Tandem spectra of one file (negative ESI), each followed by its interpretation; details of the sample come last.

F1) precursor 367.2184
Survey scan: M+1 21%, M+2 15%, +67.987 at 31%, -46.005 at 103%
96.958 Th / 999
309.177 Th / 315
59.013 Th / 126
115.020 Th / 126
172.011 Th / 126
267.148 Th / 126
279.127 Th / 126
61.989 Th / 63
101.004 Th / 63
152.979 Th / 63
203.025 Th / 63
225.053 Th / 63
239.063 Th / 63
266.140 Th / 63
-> Best ion formula, uncertain: C17H35O6S-. This ion alone may not settle the call. RT 25 s.

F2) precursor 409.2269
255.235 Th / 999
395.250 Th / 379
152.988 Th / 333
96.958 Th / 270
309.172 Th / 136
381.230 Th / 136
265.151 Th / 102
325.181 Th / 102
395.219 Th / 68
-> The ion is C19H37O7S-. RT 25 s.

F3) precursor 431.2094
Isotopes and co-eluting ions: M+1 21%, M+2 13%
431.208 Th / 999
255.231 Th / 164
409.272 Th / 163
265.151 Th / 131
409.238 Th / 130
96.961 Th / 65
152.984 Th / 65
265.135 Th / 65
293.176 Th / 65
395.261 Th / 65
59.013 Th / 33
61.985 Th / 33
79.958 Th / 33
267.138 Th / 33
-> The ion is C19H36NaO7S-. This ion alone may not settle the call. RT 25 s.

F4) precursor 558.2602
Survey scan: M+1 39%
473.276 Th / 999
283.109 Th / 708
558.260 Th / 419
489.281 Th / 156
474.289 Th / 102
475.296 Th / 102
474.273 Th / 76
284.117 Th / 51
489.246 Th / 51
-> Ranked ion formulas (unconfirmed): C30H38F2N3O3S- (86% of fragment height). RT 26 s.

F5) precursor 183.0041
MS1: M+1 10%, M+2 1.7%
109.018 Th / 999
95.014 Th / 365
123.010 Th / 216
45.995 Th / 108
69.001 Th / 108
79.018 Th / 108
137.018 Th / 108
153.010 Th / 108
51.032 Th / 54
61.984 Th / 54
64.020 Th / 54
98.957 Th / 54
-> Tentatively 2,4-Dinitrophenol, O=[N+]([O-])c1ccc(O)c([N+](=O)[O-])c1 (C6H4N2O5, [M-H]-). RT 26 s.

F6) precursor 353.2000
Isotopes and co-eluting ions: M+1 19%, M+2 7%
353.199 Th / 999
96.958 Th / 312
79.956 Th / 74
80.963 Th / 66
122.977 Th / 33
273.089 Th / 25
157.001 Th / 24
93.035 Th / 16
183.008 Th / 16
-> Best ion formula, uncertain: C19H29O6-. This ion alone may not settle the call. RT 26 s.

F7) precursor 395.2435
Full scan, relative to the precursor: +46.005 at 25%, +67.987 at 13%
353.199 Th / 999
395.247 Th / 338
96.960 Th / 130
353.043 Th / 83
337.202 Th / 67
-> Ranked ion formulas (unconfirmed): C22H35O6- (39% of fragment height). RT 26 s.

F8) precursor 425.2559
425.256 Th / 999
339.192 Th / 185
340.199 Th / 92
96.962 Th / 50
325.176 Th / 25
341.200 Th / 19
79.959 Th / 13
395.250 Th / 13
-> Best ion formula, uncertain: C20H41O7S-. This scan alone may not settle the call. RT 26 s.

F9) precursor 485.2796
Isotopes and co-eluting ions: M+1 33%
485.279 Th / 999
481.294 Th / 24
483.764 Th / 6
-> Best ion formula, uncertain: C22H45O9S-. This ion alone may not settle the call. RT 26 s.

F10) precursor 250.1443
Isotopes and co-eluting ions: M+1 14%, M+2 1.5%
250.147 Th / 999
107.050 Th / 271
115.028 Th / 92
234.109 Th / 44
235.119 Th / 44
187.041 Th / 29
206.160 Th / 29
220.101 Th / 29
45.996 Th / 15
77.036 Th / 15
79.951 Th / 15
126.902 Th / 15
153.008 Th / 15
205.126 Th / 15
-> Ranked ion formulas (unconfirmed): C14H20NO3- (33% of fragment height). Top candidate: [M-H]- of C14H21NO3. RT 27 s.

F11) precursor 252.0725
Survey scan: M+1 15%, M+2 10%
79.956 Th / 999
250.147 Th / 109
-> Likely formula C9H19NO3S2 ([M-H]-, ion C9H18NO3S2-). Confidence 0.85. RT 27 s.

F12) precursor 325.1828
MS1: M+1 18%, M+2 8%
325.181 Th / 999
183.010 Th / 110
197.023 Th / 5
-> The ion is C18H29O3S-. This scan alone may not settle the call. RT 27 s.

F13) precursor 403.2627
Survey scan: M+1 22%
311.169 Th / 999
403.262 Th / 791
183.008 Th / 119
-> Best ion formula, uncertain: C20H39N2O4S-. This ion alone may not settle the call. Confidence 0.74. RT 28 s.
Assigned peaks: 311.169 C17H27O3S- (loss of C3H12N2O); 403.262 C20H39N2O4S- (precursor)

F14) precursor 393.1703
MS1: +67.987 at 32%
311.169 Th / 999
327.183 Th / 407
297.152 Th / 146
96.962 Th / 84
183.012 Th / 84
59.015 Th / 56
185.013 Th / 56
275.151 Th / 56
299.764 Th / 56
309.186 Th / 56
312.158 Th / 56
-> [M-H+HCOONa]- of C18H30O3S; a weak lead is Dodecylbenzenesulfonic acid, CCCCCCCCCCCCc1ccc(S(=O)(=O)O)cc1 or something close to it. This ion alone may not settle the call. Confidence 0.56. RT 29 s.
Assigned peaks: 183.012 C8H7O3S-; 311.169 C17H27O3S- (loss of C2H3NaO2)

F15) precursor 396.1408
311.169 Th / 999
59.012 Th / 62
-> Ranked ion formulas (unconfirmed): C18H26N3O3S2- (59% of fragment height). RT 29 s.

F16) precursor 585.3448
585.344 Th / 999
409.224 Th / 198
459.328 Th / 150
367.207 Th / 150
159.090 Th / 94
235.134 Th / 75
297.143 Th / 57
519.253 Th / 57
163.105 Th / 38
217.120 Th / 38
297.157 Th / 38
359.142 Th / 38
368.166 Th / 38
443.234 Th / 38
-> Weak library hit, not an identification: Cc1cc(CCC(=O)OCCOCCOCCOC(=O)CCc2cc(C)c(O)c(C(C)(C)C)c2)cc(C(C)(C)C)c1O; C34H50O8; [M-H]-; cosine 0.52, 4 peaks. RT 29 s.

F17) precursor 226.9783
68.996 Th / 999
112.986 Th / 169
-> The ion is C4HF6O4-. Confidence 0.95. RT 29 s.
Candidates for C2HF3O2 [2M-H]-, with the chance of each: Trifluoroacetic acid, O=C(O)C(F)(F)F (0.30); none of these (0.70)
Assigned peaks: 68.996 CF3- (loss of C3HF3O4); 112.986 C2F3O2- (loss of C2HF3O2)

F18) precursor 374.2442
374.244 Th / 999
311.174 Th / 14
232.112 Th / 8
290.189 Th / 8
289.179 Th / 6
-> Best ion formula, uncertain: C21H32N3O3-. Confidence 0.57. RT 29 s.
Candidates for C21H33N3O3 [M-H]-, with the chance of each: N-tert-butyl-3,5-bis(3-methylbutanoylamino)benzamide, CC(C)CC(=O)Nc1cc(NC(=O)CC(C)C)cc(C(=O)NC(C)(C)C)c1 (0.28); CC(C)(C)C(=O)Nc1cc(NC(=O)C(C)(C)C)cc(NC(=O)C(C)(C)C)c1 (0.06); none of these (0.66)
Assigned peaks: 289.179 C18H25O3- (loss of C3H7N3); 311.174 C19H23N2O2- (loss of C2H9NO); 374.244 C21H32N3O3- (precursor)

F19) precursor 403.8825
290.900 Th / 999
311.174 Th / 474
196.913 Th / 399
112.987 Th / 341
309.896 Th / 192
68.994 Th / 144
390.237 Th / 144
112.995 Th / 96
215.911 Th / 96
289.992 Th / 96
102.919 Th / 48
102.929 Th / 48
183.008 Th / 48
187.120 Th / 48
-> Reads as inorganic or metal-containing ion. This scan alone may not settle the call. Confidence 0.78. The spectrum may be mixed. RT 29 s.

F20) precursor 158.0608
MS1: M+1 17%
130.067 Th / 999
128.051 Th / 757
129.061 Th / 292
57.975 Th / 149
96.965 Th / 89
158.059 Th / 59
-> Tentatively Indole-3-acetaldehyde, O=CCc1c[nH]c2ccccc12 (C10H9NO, [M-H]-). Confidence 0.57. RT 30 s.
Candidates for C10H9NO [M-H]-, with the chance of each: Indole-3-acetaldehyde, O=CCc1c[nH]c2ccccc12 (0.57); none of these (0.43)
Assigned peaks: 128.051 C9H6N- (loss of CH2O); 130.067 C9H8N- (loss of CO)

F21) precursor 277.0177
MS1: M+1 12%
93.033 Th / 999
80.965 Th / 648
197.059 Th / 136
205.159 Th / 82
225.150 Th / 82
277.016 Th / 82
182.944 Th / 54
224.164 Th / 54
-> Ranked ion formulas (unconfirmed): C13H9O5S- (48% of fragment height). RT 30 s.

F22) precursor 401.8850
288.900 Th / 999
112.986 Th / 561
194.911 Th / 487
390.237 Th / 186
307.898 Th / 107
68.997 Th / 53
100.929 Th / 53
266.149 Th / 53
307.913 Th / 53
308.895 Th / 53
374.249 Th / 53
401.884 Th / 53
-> Reads as inorganic or metal-containing ion. Confidence 0.80. RT 30 s.

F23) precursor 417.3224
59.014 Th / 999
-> The ion is C23H45O6-. This scan alone may not settle the call. Confidence 0.94. RT 30 s.
Assigned peaks: 59.014 C2H3O2-

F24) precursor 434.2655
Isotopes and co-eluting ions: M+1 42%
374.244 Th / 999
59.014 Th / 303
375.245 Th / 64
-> Best ion formula, uncertain: C23H36N3O5-. Likely class: Benzene and substituted derivatives. Confidence 0.80. RT 30 s.
Assigned peaks: 59.014 C2H3O2-; 374.244 C21H32N3O3- (loss of C2H4O2)

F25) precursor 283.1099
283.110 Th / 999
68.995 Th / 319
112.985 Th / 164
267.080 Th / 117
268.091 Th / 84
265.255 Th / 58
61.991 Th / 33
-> Best ion formula, uncertain: C16H15N2O3-. This scan alone may not settle the call. The spectrum may be mixed. RT 31 s.

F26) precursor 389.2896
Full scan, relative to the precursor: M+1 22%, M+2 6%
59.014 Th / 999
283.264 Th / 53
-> Best ion formula, uncertain: C21H41O6-. Confidence 0.85. RT 31 s.
Assigned peaks: 59.014 C2H3O2-; 283.264 C18H35O2- (loss of C3H6O4)

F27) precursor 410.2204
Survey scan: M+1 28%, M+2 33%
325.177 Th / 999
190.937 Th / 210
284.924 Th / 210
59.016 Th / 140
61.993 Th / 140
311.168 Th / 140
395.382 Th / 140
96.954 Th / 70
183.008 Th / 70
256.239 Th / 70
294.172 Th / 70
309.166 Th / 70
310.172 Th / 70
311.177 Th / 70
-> Best ion formula, uncertain: C21H33ClN3O3-. This ion alone may not settle the call. Some main peaks are unassigned, so the spectrum may be mixed. RT 31 s.

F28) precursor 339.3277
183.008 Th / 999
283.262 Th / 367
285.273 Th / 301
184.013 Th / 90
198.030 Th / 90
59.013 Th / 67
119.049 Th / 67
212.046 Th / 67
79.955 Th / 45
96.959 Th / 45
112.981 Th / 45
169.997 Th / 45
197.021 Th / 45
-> Best ion formula, uncertain: C22H43O2-. This scan alone may not settle the call. RT 31 s.

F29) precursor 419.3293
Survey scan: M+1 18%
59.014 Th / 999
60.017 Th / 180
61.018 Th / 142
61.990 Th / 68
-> The ion is C23H45O6-. The selected precursor is its M+2 isotope peak. Confidence 0.94. RT 31 s.

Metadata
Species: Homo sapiens
Acquired on: ABI Sciex 6600 TripleTOF
This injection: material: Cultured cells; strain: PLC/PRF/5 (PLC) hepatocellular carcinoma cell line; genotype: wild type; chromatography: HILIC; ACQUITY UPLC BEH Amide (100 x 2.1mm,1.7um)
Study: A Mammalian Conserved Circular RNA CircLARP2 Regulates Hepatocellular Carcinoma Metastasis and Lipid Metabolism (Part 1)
